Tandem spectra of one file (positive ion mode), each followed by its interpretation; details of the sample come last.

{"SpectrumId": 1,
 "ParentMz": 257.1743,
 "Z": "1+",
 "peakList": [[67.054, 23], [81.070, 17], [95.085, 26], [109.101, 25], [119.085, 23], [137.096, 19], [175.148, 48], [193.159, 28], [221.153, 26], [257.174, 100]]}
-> Ion C14H25O4+, likely [M+H]+ of C14H24O4; structure open. (p = 0.90). It comes off at 5.1 min.
Assigned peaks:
- 67.054 = C5H7+
- 81.070 = C6H9+
- 95.085 = C7H11+
- 109.101 = C8H13+
- 119.085 = C9H11+
- 137.096 = C9H13O+
- 175.148 = C13H19+ (CH6O4 lost)
- 193.159 = C13H21O+ (CH2O2 + H2O lost)
- 221.153 = C14H21O2+ (2 H2O lost)
- 257.174 = C14H25O4+ (precursor)

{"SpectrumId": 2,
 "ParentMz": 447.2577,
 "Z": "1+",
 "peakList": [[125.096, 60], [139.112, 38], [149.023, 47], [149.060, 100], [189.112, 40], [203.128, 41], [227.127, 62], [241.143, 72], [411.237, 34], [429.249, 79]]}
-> Ion formula probably C22H39O9+. It comes off at 5.1 min.
Assigned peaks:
- 125.096 = C8H13O+
- 139.112 = C9H15O+
- 149.023 = C8H5O3+
- 149.060 = C9H9O2+
- 189.112 = C9H17O4+
- 203.128 = C10H19O4+
- 227.127 = C12H19O4+
- 241.143 = C13H21O4+
- 411.237 = C22H35O7+ (2 H2O lost)
- 429.249 = C22H37O8+ (H2O lost)

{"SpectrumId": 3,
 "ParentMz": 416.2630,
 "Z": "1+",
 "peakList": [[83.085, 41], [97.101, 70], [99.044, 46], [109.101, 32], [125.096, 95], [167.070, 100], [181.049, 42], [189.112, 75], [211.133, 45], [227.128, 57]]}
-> Ion formula probably C21H38NO7+. (p = 0.88). It comes off at 5.1 min.
Assigned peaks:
- 83.085 = C6H11+
- 97.101 = C7H13+
- 99.044 = C5H7O2+
- 109.101 = C8H13+
- 125.096 = C8H13O+
- 167.070 = C9H11O3+
- 181.049 = C9H9O4+
- 189.112 = C9H17O4+
- 211.133 = C12H19O3+
- 227.128 = C12H19O4+

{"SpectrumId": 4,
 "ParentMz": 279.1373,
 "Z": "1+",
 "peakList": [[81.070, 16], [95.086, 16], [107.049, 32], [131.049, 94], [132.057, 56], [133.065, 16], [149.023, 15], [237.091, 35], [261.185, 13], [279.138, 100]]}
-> Ion formula probably C19H19O2+. (p = 0.68). It comes off at 5.1 min.
Assigned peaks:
- 81.070 = C6H9+
- 95.086 = C7H11+
- 107.049 = C7H7O+
- 131.049 = C9H7O+
- 132.057 = C9H8O+•
- 133.065 = C9H9O+
- 237.091 = C16H13O2+ (C3H6 lost)
- 279.138 = C19H19O2+ (precursor)

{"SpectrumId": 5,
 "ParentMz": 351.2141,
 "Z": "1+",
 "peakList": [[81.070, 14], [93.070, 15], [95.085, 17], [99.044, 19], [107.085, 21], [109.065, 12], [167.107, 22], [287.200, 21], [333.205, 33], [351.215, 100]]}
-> Ion formula probably C18H32NaO5+. Another ion of the same compound would help confirm this. (p = 0.58). It comes off at 5.1 min.
Assigned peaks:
- 81.070 = C6H9+
- 93.070 = C7H9+
- 95.085 = C7H11+
- 99.044 = C5H7O2+
- 107.085 = C8H11+
- 109.065 = C7H9O+
- 167.107 = C10H15O2+
- 351.215 = C18H32NaO5+ (precursor)

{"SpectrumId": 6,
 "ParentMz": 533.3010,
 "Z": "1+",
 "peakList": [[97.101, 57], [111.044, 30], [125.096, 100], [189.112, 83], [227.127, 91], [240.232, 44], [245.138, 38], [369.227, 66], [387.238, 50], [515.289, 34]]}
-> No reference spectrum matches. No formula scored well. Small ions: 125.096 C8H13O+, 111.044 C6H7O2+, 97.101 C7H13+. It comes off at 5.1 min.

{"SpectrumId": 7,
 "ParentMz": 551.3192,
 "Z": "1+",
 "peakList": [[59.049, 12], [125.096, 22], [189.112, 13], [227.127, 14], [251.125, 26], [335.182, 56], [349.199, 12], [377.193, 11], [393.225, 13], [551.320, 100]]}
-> Ion formula probably C28H48NaO9+. A better scan would help confirm this. (p = 0.74). It comes off at 5.1 min.
Assigned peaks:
- 59.049 = C3H7O+
- 125.096 = C8H13O+
- 189.112 = C9H17O4+
- 227.127 = C12H19O4+
- 251.125 = C12H20NaO4+
- 335.182 = C17H28NaO5+
- 349.199 = C18H30NaO5+
- 377.193 = C19H30NaO6+
- 393.225 = C20H34NaO6+
- 551.320 = C28H48NaO9+ (precursor)

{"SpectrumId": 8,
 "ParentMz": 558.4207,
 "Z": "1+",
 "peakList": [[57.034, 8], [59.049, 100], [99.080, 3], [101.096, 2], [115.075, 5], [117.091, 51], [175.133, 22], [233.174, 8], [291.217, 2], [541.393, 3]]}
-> [M+NH4]+ of C27H56O10, probably PPG (9), CC(O)COC(C)COC(C)COC(C)COC(C)COC(C)COC(C)COC(C)COC(C)CO. Likely class: Organooxygen compounds. (p = 0.88). It comes off at 5.2 min.
Assigned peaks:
- 57.034 = C3H5O+
- 59.049 = C3H7O+
- 115.075 = C6H11O2+
- 117.091 = C6H13O2+
- 175.133 = C9H19O3+
- 233.174 = C12H25O4+
Possible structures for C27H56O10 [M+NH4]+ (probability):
- 88% PPG (9), CC(O)COC(C)COC(C)COC(C)COC(C)COC(C)COC(C)COC(C)COC(C)CO
- 12% not listed

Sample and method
Acquired on: Q Exactive
Study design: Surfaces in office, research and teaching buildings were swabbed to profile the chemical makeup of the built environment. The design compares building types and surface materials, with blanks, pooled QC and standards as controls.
Run type: pooled QC
Method: C18 positive ESI Q Exactive Plus
Title: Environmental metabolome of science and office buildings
Keywords: built environment
